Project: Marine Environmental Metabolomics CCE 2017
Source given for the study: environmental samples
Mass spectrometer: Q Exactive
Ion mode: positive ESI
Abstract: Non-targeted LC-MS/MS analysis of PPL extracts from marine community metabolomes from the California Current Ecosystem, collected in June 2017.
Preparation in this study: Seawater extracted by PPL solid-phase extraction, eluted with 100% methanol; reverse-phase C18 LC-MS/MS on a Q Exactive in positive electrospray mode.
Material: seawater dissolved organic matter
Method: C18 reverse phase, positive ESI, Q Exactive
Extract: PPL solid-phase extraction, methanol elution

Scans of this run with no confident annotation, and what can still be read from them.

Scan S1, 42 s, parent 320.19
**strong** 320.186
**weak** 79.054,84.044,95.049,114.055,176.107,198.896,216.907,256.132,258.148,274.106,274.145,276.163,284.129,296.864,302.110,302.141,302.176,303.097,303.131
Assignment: Small ions: 114.055 C5H8NO2+, 95.049 C6H7O+, 84.044 C4H6NO+, 79.054 C6H7+.

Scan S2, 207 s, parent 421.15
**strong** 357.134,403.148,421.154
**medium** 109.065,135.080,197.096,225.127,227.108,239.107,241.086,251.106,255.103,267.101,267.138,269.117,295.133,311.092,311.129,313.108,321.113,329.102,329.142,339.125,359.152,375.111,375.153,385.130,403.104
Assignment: Small ions: 135.080 C9H11O+, 109.065 C7H9O+.

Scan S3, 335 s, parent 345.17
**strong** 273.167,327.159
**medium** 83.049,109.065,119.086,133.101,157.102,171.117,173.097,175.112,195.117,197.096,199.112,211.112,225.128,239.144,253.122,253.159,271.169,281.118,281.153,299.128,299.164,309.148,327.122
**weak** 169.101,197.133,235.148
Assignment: Small ions: 171.117 C13H15+, 169.101 C13H13+, 133.101 C10H13+, 119.086 C9H11+, 109.065 C7H9O+, 83.049 C5H7O+.

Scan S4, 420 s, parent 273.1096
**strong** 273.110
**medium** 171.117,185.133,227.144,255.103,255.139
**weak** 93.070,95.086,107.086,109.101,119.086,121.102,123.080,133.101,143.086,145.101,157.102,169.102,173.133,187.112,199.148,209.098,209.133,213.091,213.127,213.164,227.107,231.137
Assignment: Small ions: 171.117 C13H15+, 143.086 C11H11+, 133.101 C10H13+, 123.080 C8H11O+, 121.102 C9H13+, 109.101 C8H13+, 107.086 C8H11+, 95.086 C7H11+, 93.070 C7H9+.

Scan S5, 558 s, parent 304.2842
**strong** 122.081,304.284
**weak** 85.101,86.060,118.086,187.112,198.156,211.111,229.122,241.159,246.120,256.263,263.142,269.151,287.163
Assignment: Small ions: 122.081 C4H12NO3+, 118.086 C5H12NO2+, 85.101 C6H13+.

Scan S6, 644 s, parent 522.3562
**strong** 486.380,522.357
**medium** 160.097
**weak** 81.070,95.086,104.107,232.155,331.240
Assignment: Small ions: 160.097 C7H14NO3+, 104.107 C5H14NO+, 95.086 C7H11+.

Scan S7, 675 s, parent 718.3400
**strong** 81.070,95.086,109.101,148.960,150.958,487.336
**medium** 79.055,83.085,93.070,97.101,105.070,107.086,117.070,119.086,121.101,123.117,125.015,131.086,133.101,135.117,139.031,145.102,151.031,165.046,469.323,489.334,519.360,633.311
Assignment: Small ions: 135.117 C10H15+, 133.101 C10H13+, 131.086 C10H11+, 123.117 C9H15+, 121.101 C9H13+, 119.086 C9H11+, 117.070 C9H9+, 109.101 C8H13+, 107.086 C8H11+, 105.070 C8H9+, 97.101 C7H13+, 95.086 C7H11+, 93.070 C7H9+, 83.085 C6H11+, 81.070 C6H9+, 79.055 C6H7+.
